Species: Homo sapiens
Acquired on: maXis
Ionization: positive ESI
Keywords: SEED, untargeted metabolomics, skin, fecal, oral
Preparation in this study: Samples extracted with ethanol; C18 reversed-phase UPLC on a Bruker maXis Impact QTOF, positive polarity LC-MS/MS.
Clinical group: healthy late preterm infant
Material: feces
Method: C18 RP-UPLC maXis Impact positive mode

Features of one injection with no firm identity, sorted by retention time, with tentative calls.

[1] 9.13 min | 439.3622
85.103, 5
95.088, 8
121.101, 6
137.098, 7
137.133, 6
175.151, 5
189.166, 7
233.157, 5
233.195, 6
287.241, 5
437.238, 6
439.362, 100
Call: The ion is C30H47O2+. Class: Prenol lipids. This scan alone may not settle the call.
Annotated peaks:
85.103 C6H13+
121.101 C9H13+
137.098 C9H13O+
137.133 C10H17+
175.151 C13H19+
189.166 C14H21+
233.157 C15H21O2+
287.241 C20H31O+
439.362 C30H47O2+ (precursor)

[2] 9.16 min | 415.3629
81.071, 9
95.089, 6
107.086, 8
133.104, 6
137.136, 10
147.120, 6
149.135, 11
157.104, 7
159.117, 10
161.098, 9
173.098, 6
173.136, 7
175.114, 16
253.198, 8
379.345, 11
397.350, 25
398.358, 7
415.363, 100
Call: Likely formula C28H46O2 ([M+H]+, ion C28H47O2+). Class: Steroids and steroid derivatives. This scan alone may not settle the call.
Ranked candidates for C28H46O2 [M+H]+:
CC(C)C(C)CCC(C)C1CCC2C3C(C=O)=C4CC(O)CCC4(C)C3CCC12C, p=18%
CCC(CCCC1CCC2C3C(=O)C=C4CC(O)CCC4(C)C3CCC12C)C(C)C, p=9%
7-Ketocampesterol, CC(C)C(C)CCC(C)C1CCC2C3C(=O)C=C4CC(O)CCC4(C)C3CCC12C, p=7%
CC(CCCC(C)(C)C)C1CCC2C3C(=O)C=C4CC(O)CCC4(C)C3CCC12C, p=5%
something else, p=61%
Annotated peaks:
81.071 C6H9+
107.086 C8H11+
133.104 C10H13+
149.135 C11H17+
157.104 C12H13+
159.117 C12H15+
161.098 C11H13O+
173.098 C12H13O+
173.136 C13H17+
175.114 C12H15O+
397.350 C28H45O+ (H2O lost)
415.363 C28H47O2+ (precursor)

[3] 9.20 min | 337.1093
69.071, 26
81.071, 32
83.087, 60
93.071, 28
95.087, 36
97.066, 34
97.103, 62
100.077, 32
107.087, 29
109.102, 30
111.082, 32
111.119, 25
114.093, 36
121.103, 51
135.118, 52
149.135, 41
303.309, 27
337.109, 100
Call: Fragments with one fitting formula: 149.135 C11H17+, 135.118 C10H15+, 121.103 C9H13+, 111.119 C8H15+, 107.087 C8H11+, 97.103 C7H13+, 95.087 C7H11+, 83.087 C6H11+, 69.071 C5H9+. Formula candidates: C12H21N2O7S+, score 0.16. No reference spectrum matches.

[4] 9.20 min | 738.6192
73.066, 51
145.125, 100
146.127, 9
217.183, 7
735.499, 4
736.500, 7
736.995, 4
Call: Formula candidates: C51H80NO2+, score 0.11. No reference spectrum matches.

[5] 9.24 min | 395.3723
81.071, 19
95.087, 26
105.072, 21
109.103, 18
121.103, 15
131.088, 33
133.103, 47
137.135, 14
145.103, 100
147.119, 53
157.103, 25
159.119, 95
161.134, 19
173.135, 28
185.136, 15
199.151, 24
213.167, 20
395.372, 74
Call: Ion formula probably C29H47+. Class: Steroids and steroid derivatives.
Ranked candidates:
Ikshusterol, CCC(CCC(C)C1CCC2C3C(O)C=C4CC(O)CCC4(C)C3CCC12C)C(C)C as [M+H-2H2O]+, p=19%
Stigmast-4-ene-3,6-diol, CCC(CCC(C)C1CCC2C3CC(O)C4=CC(O)CCC4(C)C3CCC12C)C(C)C as [M+H-2H2O]+, p=4%
CCC(CCC(C)C1CCC2C3C=CC4=CC=CCC4(C)C3CCC12C)C(C)C as [M+H]+, p=4%
something else, p=73%
Annotated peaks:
81.071 C6H9+
95.087 C7H11+
105.072 C8H9+
109.103 C8H13+
121.103 C9H13+
131.088 C10H11+
133.103 C10H13+
137.135 C10H17+
145.103 C11H13+
147.119 C11H15+
157.103 C12H13+
159.119 C12H15+
161.134 C12H17+
173.135 C13H17+
185.136 C14H17+
199.151 C15H19+
213.167 C16H21+
395.372 C29H47+ (precursor)

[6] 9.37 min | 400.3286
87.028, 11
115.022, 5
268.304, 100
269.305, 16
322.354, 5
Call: Likely formula C23H45NO2S ([M+H]+, ion C23H46NO2S+).
Annotated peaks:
87.028 C4H7S+
115.022 C5H7OS+
268.304 C18H38N+

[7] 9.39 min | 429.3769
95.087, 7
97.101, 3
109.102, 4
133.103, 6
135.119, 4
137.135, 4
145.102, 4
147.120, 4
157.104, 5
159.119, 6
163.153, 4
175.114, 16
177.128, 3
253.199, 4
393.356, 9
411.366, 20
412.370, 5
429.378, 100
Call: [M+H]+ of C29H48O2; a weak lead is CCC(CCC(C)C1CCC2C3C(=O)C=C4CC(O)CCC4(C)C3CCC12C)C(C)C or something close to it. Class: Steroids and steroid derivatives.
Ranked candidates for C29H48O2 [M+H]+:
CCC(CCC(C)C1CCC2C3C(=O)C=C4CC(O)CCC4(C)C3CCC12C)C(C)C, p=35%
CCC(CCC(C)C1CCC2C3C(C=O)=C4CC(O)CCC4(C)C3CCC12C)C(C)C, p=7%
Stigmastane-3,6-dione, CCC(CCC(C)C1CCC2C3CC(=O)C4CC(=O)CCC4(C)C3CCC12C)C(C)C, p=5%
something else, p=53%
Annotated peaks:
95.087 C7H11+
97.101 C7H13+
109.102 C8H13+
133.103 C10H13+
135.119 C10H15+
137.135 C10H17+
145.102 C11H13+
147.120 C11H15+
159.119 C12H15+
175.114 C12H15O+
177.128 C12H17O+
393.356 C29H45+ (2 H2O lost)
411.366 C29H47O+ (H2O lost)
429.378 C29H49O2+ (precursor)

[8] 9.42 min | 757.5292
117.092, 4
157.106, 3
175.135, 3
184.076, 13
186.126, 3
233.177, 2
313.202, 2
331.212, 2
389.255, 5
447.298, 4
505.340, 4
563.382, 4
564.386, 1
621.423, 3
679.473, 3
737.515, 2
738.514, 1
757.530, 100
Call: Ion formula probably C42H75N2NaO6P+. Another ion of the same compound would help confirm this.
Annotated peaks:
117.092 C6H13O2+
186.126 C11H17NNa+
757.530 C42H75N2NaO6P+ (precursor)

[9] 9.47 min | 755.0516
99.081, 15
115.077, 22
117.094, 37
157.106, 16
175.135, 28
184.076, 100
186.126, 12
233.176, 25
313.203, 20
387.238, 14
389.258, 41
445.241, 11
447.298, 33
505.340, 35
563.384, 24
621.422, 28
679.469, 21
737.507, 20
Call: Fragments with one fitting formula: 117.094 C6H13O2+. Formula: undetermined. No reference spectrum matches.

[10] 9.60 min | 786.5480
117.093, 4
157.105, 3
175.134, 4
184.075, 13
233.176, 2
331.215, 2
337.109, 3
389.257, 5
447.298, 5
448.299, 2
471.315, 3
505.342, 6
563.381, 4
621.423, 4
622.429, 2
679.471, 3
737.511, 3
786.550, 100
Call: Ion formula probably C44H78NNaO7P+. Another ion of the same compound would help confirm this.
Annotated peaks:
117.093 C6H13O2+
175.134 C9H19O3+
233.176 C12H25O4+
786.550 C44H78NNaO7P+ (precursor)

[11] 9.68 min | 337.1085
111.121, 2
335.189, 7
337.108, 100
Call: Ion formula probably C18H18NaO5+. This scan alone may not settle the call.

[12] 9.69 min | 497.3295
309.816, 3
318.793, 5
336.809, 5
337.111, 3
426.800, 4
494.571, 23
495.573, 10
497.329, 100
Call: The ion is C29H46NaO5+. Another ion of the same compound would help confirm this.

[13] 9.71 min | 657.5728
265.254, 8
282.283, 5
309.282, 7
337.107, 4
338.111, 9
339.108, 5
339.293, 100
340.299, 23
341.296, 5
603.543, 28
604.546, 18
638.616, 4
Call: Ion formula probably C39H77O7+.
Annotated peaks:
265.254 C18H33O+
309.282 C20H37O2+
339.293 C21H39O3+
603.543 C39H71O4+ (3 H2O lost)

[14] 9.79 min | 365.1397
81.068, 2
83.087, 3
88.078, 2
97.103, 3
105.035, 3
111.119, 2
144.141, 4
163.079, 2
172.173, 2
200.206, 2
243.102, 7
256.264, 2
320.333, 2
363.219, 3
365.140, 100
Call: Ion formula probably C20H22NaO5+. This scan alone may not settle the call.

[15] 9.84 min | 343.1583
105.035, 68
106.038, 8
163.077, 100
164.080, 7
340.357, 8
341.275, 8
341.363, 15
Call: [M+H]+ of C20H22O5; best candidate, uncertain: Di(propylene glycol) dibenzoate, CC(COCC(C)OC(=O)c1ccccc1)OC(=O)c1ccccc1. Class: Benzene and substituted derivatives.
Ranked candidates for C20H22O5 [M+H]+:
Di(propylene glycol) dibenzoate, CC(COCC(C)OC(=O)c1ccccc1)OC(=O)c1ccccc1, p=60%
2-(2-benzoyloxypropoxy)propyl benzoate, CC(COC(=O)c1ccccc1)OCC(C)OC(=O)c1ccccc1, p=11%
3-(3-benzoyloxypropoxy)propyl benzoate, O=C(OCCCOCCCOC(=O)c1ccccc1)c1ccccc1, p=10%
2-(1-benzoyloxypropan-2-yloxy)propyl benzoate, CC(COC(=O)c1ccccc1)OC(C)COC(=O)c1ccccc1, p=9%
something else, p=10%
Annotated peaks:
105.035 C7H5O+
163.077 C10H11O2+
